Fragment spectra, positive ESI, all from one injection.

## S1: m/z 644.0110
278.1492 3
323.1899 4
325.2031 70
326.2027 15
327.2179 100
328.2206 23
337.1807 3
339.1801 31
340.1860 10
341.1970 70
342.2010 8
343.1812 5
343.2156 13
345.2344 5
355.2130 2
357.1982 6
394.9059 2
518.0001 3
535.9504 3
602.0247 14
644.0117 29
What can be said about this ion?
Likely inorganic or metal-containing ion. This scan alone may not settle the call. Confidence 0.78. Retention 1 s.

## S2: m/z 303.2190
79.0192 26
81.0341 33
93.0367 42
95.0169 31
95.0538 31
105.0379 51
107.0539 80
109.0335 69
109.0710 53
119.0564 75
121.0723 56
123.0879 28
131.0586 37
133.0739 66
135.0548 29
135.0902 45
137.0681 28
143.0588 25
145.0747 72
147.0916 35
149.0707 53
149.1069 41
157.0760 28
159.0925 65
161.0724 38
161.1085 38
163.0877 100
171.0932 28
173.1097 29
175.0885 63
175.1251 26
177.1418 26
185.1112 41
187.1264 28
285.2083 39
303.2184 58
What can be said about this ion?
Losses from the precursor: H2O to 285.2083. Small ions: 157.0760 C10H9N2+, 149.1069 C9H13N2+, 81.0341 C5H5O+. Retention 3 s.

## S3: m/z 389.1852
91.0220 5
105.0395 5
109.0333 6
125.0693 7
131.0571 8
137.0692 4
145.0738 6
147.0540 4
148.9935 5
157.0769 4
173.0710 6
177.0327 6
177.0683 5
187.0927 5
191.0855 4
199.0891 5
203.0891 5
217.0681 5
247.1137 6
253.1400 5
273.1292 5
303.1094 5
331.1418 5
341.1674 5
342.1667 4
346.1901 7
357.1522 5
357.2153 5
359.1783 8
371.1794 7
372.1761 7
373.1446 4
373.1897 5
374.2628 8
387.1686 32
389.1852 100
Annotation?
Unassigned. Retention 40 s.

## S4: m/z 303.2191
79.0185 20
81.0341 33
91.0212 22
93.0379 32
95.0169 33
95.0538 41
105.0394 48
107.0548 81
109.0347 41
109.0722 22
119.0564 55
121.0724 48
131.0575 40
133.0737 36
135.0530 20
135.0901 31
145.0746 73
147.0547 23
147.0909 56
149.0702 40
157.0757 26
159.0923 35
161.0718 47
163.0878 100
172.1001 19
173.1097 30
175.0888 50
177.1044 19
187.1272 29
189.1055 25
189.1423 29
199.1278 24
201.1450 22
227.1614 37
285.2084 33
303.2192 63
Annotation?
Losses from the precursor: H2O to 285.2084. Small ions: 157.0757 C10H9N2+. Retention 40 s.

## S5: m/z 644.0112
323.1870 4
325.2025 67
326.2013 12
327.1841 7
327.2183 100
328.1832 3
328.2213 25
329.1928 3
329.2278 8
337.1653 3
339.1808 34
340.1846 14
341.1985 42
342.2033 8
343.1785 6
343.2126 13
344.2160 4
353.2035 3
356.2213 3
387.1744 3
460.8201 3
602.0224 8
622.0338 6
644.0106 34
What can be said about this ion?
Likely inorganic or metal-containing ion. This scan alone may not settle the call. Confidence 0.77. Retention 4 s.

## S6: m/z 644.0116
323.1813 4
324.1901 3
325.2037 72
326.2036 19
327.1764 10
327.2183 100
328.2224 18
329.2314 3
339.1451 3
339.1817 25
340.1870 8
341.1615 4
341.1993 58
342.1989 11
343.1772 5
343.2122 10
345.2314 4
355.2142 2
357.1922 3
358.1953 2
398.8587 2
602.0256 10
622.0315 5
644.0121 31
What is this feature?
Likely inorganic or metal-containing ion. This scan alone may not settle the call. Confidence 0.78. Retention 3 s.

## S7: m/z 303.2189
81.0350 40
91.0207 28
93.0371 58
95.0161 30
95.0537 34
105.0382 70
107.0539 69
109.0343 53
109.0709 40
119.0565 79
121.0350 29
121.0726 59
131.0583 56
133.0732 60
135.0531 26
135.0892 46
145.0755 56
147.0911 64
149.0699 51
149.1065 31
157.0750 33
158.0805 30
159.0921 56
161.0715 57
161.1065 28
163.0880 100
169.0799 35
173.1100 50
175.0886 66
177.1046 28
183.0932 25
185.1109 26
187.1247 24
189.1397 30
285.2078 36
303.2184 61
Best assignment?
Losses from the precursor: H2O to 285.2078. Small ions: 145.0755 C9H9N2+. Retention 37 s.

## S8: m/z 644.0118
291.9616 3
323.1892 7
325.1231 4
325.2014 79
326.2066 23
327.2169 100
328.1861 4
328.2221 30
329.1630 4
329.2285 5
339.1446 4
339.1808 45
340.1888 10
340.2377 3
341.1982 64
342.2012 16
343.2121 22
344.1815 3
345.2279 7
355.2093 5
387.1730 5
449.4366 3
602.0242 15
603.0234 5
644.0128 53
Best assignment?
Likely inorganic or metal-containing ion. This scan alone may not settle the call. Confidence 0.78. Retention 8 s.

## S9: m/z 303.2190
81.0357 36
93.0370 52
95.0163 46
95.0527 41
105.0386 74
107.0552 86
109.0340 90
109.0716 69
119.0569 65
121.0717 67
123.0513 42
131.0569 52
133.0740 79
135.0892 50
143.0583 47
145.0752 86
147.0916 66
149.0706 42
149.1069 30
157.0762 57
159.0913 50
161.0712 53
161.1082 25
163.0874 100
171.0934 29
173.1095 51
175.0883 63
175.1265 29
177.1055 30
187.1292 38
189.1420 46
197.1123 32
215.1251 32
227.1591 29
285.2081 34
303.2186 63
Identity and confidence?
Losses from the precursor: H2O to 285.2081. Small ions: 157.0762 C10H9N2+, 149.1069 C9H13N2+. Retention 8 s.

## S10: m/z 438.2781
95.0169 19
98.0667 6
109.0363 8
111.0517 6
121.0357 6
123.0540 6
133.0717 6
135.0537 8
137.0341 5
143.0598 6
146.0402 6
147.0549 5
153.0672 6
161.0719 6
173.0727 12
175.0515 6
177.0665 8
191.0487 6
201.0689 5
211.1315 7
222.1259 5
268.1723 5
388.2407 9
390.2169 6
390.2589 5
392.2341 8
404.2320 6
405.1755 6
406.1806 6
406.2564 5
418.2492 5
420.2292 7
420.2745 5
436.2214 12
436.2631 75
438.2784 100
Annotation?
Small ions: 143.0598 C9H7N2+, 137.0341 C6H5N2O2+. Retention 24 s.

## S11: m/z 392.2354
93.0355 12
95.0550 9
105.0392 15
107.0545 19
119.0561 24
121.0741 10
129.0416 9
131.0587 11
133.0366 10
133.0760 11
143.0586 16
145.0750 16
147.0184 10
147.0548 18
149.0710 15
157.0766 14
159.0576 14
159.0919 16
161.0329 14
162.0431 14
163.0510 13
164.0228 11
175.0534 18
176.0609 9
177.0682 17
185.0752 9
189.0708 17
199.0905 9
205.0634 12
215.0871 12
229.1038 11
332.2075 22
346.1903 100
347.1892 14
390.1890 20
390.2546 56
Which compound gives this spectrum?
Small ions: 157.0766 C10H9N2+. Retention 38 s.

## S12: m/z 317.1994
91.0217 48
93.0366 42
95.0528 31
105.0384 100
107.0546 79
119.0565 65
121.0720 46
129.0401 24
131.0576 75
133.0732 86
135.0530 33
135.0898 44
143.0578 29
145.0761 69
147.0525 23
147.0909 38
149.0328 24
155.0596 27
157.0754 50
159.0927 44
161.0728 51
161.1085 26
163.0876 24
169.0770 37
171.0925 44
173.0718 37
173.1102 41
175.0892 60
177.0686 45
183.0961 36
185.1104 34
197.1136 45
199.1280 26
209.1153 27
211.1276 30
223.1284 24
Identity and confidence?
Small ions: 145.0761 C9H9N2+. Retention 9 s.

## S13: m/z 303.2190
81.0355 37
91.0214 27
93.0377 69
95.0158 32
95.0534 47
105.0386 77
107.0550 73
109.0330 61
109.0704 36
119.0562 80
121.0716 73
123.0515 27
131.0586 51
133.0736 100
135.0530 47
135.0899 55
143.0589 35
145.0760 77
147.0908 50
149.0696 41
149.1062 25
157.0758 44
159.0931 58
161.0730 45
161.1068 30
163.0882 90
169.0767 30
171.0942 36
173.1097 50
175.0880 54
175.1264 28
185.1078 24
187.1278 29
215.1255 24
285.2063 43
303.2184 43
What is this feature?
Small ions: 161.1068 C10H13N2+, 157.0758 C10H9N2+, 145.0760 C9H9N2+. Retention 38 s.

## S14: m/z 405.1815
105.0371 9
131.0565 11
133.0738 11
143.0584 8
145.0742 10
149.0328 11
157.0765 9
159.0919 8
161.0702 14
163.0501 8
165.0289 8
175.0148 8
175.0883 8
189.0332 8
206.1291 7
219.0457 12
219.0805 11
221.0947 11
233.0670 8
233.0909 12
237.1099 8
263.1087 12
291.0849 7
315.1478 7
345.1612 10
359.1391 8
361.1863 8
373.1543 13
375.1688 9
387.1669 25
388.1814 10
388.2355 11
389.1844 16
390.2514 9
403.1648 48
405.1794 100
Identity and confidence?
Ion formula probably C24H25N2O4+. Retention 35 s.

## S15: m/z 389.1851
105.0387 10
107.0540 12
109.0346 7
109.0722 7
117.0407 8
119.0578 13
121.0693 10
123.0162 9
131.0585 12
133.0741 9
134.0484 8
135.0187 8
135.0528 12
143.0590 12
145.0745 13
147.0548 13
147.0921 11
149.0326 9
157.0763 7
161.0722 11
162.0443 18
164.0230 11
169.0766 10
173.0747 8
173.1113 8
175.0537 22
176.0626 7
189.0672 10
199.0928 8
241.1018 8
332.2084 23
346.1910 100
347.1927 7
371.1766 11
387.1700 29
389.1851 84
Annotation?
Small ions: 169.0766 C11H9N2+, 157.0763 C10H9N2+. Retention 35 s.

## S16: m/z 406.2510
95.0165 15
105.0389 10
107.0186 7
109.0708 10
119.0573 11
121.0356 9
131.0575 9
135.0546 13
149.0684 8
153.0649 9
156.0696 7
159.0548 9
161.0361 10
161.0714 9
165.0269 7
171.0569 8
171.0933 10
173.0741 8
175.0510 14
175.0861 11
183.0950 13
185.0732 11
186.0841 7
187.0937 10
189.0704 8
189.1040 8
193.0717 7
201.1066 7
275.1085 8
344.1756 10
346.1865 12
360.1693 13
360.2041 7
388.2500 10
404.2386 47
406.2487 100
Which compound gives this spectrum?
No annotation. Retention 22 s.

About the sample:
Species: Sarcophyton glaucum
Acquired on: maXis
Extract: dichloromethane-methanol (1:1)
Material: soft coral tissue, dried
Genotype: clade D
Latitude and longitude as deposited: 7.27 N, 134.53 E
Method: C18 reverse phase, ESI positive, maXis
Dataset: Sarcophyton coral samples from Palau
Tags: coral
